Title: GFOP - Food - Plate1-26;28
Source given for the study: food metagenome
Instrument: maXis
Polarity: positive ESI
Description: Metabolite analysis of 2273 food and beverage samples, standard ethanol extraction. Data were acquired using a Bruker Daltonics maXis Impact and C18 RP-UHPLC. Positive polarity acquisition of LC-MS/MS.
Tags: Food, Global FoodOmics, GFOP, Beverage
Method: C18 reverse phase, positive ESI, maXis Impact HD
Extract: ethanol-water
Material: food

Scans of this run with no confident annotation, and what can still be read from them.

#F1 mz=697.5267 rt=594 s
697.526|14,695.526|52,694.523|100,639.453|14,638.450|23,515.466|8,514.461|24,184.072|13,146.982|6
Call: Composition C37H75N2NaO6P+; not identified further. Some main peaks are unassigned, so the spectrum may be mixed.

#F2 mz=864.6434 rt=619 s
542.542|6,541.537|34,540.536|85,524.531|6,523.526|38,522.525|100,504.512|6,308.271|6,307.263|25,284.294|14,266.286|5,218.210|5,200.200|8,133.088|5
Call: Tentatively the lipid Hex2Cer 34:0;O2 (C46H89NO13, [M+H]+). (p = 0.62).
Assigned peaks: 540.536 = C34H70NO3+; 522.525 = C34H68NO2+; 307.263 = C20H35O2+; 284.294 = C18H38NO+; 200.200 = C12H26NO+

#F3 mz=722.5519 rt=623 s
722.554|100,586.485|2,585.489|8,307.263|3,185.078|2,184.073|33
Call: Ranked ion formulas (unconfirmed): C40H77NNaO8+ (100% of fragment height). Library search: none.

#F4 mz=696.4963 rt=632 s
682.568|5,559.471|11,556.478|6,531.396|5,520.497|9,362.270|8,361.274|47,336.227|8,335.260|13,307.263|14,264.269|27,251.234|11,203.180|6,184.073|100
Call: Best ion formula, uncertain: C39H71NO7P+. Class: Glycerophospholipids. (p = 0.68).
Assigned peaks: 559.471 = C36H63O4+; 531.396 = C33H56O3P+; 362.270 = C22H36NO3+; 361.274 = C23H37O3+; 307.263 = C20H35O2+; 264.269 = C18H34N+; 203.180 = C15H23+; 184.073 = C5H15NO4P+

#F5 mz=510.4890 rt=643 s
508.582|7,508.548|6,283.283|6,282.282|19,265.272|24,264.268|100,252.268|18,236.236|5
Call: Probably Cer 32:1;O2, C32H63NO3, as [M+H]+. A better scan would help confirm this. (p = 0.78).
Assigned peaks: 264.268 = C18H34N+; 252.268 = C17H34N+

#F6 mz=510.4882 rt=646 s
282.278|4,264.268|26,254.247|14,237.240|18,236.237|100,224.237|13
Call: Probably Cer 32:1;O2, C32H63NO3, as [M+H]+. (p = 0.83).
Assigned peaks: 264.268 = C18H34N+; 254.247 = C16H32NO+; 236.237 = C16H30N+; 224.237 = C15H30N+

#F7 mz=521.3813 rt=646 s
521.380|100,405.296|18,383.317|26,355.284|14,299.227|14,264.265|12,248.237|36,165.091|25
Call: Best ion formula, uncertain: C29H54NaO6+. Class: Glycerolipids. (p = 0.72).
Assigned peaks: 521.380 = precursor; 405.296 = C23H42NaO4+; 383.317 = C23H43O4+; 355.284 = C21H39O4+; 165.091 = C10H13O2+

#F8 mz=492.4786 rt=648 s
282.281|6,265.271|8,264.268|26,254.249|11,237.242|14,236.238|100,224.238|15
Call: Tentatively the lipid Cer 32:1;O2 (C32H63NO3, [M+H-H2O]+). (p = 0.59).
Assigned peaks: 264.268 = C18H34N+; 254.249 = C16H32NO+; 236.238 = C16H30N+; 224.238 = C15H30N+

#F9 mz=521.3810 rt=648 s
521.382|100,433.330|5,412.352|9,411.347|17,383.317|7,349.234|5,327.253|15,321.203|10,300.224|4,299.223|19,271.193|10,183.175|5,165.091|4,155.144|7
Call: Composition C29H54NaO6+; not identified further. Class: Glycerolipids. (p = 0.99).
Assigned peaks: 521.382 = precursor; 411.347 = C25H47O4+; 383.317 = C23H43O4+; 327.253 = C19H35O4+; 321.203 = C17H30NaO4+; 183.175 = C12H23O+; 165.091 = C10H13O2+; 155.144 = C10H19O+

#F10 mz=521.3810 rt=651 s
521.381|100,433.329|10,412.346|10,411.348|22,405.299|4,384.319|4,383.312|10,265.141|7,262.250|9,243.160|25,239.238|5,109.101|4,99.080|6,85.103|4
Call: Best ion formula, uncertain: C29H54NaO6+.
Assigned peaks: 521.381 = precursor; 433.329 = C25H46NaO4+ (C4H8O2 lost); 411.348 = C25H47O4+; 405.299 = C23H42NaO4+; 383.312 = C21H44NaO4+; 265.141 = C13H22NaO4+; 243.160 = C13H23O4+; 239.238 = C16H31O+; 109.101 = C8H13+; 99.080 = C6H11O+

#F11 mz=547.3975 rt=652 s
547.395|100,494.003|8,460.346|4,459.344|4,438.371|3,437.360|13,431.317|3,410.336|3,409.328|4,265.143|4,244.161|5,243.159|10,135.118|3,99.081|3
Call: Best ion formula, uncertain: C31H56NaO6+.
Assigned peaks: 547.395 = precursor; 459.344 = C27H48NaO4+ (C4H8O2 lost); 437.360 = C25H50NaO4+; 409.328 = C23H46NaO4+; 265.143 = C15H21O4+; 243.159 = C13H23O4+; 99.081 = C6H11O+

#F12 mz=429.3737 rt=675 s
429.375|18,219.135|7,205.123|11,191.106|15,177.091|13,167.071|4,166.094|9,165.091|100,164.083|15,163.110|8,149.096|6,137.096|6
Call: Ion C29H49O2+, likely [M+H]+ of C29H48O2; structure open. Class: Prenol lipids. (p = 0.73).
Assigned peaks: 429.375 = precursor; 205.123 = C13H17O2+; 191.106 = C12H15O2+; 177.091 = C11H13O2+; 165.091 = C10H13O2+; 164.083 = C10H12O2+•; 149.096 = C10H13O+; 137.096 = C9H13O+
Candidates for C29H48O2 [M+H]+, with the chance of each: C=C(C)CCCC(C)CCCC(C)CCCC1(C)CCc2c(C)c(O)c(C)c(C)c2O1 0.30; C=C(C)C(CCC(C)CCCC(C)C)CCC1(C)CCc2c(C)c(O)c(C)c(C)c2O1 0.03; none of these 0.67

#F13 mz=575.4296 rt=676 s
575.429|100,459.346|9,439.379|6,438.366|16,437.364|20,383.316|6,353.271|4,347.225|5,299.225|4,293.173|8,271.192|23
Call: Composition C33H60NaO6+; not identified further.

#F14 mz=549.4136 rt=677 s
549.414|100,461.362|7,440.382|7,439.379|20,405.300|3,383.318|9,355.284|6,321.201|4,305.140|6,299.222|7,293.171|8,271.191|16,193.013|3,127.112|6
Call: Best ion formula, uncertain: C31H58NaO6+.
Assigned peaks: 549.414 = precursor; 439.379 = C27H51O4+; 405.300 = C23H42NaO4+; 299.222 = C17H31O4+; 293.171 = C15H26NaO4+; 271.191 = C15H27O4+; 127.112 = C8H15O+

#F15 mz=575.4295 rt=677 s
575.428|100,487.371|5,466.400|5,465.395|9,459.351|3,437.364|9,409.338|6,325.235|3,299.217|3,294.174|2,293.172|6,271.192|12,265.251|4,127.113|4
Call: Composition C33H60NaO6+; not identified further. Class: Glycerolipids. A better scan would help confirm this. (p = 0.92).
Assigned peaks: 575.428 = precursor; 465.395 = C29H53O4+; 437.364 = C27H49O4+; 325.235 = C17H34NaO4+; 293.172 = C15H26NaO4+; 265.251 = C16H34NaO+; 127.113 = C8H15O+

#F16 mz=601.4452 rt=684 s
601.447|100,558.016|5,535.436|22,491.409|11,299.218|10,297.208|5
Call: Best ion formula, uncertain: C35H62NaO6+.
Assigned peaks: 601.447 = precursor; 299.218 = C15H32NaO4+

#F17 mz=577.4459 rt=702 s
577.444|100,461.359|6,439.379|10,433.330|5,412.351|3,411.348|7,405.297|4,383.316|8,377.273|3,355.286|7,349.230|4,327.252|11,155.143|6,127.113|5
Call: Best ion formula, uncertain: C33H62NaO6+.
Assigned peaks: 577.444 = precursor; 461.359 = C27H50NaO4+; 439.379 = C27H51O4+; 433.330 = C25H46NaO4+; 411.348 = C25H47O4+; 405.297 = C23H42NaO4+; 383.316 = C23H43O4+; 355.286 = C21H39O4+; 155.143 = C10H19O+

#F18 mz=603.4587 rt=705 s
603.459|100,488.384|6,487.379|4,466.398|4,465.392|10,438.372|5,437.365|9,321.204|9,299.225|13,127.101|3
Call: Composition C35H64NaO6+; not identified further. Class: Glycerolipids. A better scan would help confirm this. (p = 0.90).
Assigned peaks: 603.459 = precursor; 437.365 = C27H49O4+; 321.204 = C17H30NaO4+

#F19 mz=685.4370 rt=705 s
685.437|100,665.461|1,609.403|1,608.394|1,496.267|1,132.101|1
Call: Best ion formula, uncertain: C42H63NaO4P+. Another ion of the same compound would help confirm this.

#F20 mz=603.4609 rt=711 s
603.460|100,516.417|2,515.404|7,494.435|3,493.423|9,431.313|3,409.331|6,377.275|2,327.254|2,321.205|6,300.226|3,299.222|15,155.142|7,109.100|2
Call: Best ion formula, uncertain: C35H64NaO6+.
Assigned peaks: 603.460 = precursor; 431.313 = C25H44NaO4+; 409.331 = C25H45O4+; 327.254 = C19H35O4+; 299.222 = C17H31O4+; 155.142 = C10H19O+

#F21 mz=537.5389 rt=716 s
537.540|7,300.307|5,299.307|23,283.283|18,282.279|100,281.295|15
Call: [M+H]+ of C34H68N2O2; probably N-[2-(hexadecanoylamino)ethyl]hexadecanamide, CCCCCCCCCCCCCCCC(=O)NCCNC(=O)CCCCCCCCCCCCCCC or a near isomer. Class: Fatty Acyls. (p = 0.72).
Assigned peaks: 537.540 = precursor; 299.307 = C18H39N2O+; 282.279 = C18H36NO+; 281.295 = C18H37N2+
Candidates for C34H68N2O2 [M+H]+, with the chance of each: N-[2-(hexadecanoylamino)ethyl]hexadecanamide, CCCCCCCCCCCCCCCC(=O)NCCNC(=O)CCCCCCCCCCCCCCC 0.72; none of these 0.28

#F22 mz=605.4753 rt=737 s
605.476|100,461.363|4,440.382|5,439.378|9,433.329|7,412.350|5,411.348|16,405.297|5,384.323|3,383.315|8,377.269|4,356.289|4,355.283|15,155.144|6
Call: Ion C35H66NaO6+, likely [M+Na]+ of C35H66O6; structure open. Class: Glycerolipids. A better scan would help confirm this. (p = 0.91).
Assigned peaks: 605.476 = precursor; 433.329 = C25H46NaO4+; 411.348 = C25H47O4+; 405.297 = C23H42NaO4+; 383.315 = C23H43O4+; 155.144 = C10H19O+

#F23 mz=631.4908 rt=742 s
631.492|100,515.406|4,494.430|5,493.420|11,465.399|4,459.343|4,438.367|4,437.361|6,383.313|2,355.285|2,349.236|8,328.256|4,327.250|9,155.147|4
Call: Composition C37H68NaO6+; not identified further. Class: Glycerolipids. (p = 0.96).
Assigned peaks: 631.492 = precursor; 515.406 = C31H56NaO4+; 459.343 = C27H48NaO4+; 383.313 = C21H44NaO4+; 355.285 = C21H39O4+; 349.236 = C19H34NaO4+; 327.250 = C17H36NaO4+

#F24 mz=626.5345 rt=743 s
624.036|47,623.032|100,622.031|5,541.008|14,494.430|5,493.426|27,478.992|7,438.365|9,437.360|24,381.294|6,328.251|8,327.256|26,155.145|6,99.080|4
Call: Best ion formula, uncertain: C37H72NO6+. A better scan would help confirm this. Some main peaks are unassigned, so the spectrum may be mixed.

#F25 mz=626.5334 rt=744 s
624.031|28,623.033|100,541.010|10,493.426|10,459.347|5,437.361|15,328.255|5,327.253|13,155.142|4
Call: Best ion formula, uncertain: C37H72NO6+. A better scan would help confirm this. Some main peaks are unassigned, so the spectrum may be mixed.

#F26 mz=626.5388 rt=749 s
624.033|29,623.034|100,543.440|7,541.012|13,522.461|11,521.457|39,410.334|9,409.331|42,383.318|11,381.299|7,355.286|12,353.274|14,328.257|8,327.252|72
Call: Composition C37H72NO6+; not identified further.

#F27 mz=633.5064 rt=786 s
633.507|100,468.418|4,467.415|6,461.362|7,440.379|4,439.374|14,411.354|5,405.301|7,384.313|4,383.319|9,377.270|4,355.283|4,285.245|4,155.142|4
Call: Composition C37H70NaO6+; not identified further. A better scan would help confirm this.

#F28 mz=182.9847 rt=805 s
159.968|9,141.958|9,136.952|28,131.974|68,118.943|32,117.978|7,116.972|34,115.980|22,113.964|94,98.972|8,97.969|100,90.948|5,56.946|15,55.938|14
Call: Reads as inorganic or metal-containing ion. (p = 0.80)

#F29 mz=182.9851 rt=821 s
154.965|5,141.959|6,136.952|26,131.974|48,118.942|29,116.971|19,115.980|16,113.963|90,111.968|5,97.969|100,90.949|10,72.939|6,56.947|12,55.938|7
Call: Reads as inorganic or metal-containing ion. (p = 0.80)
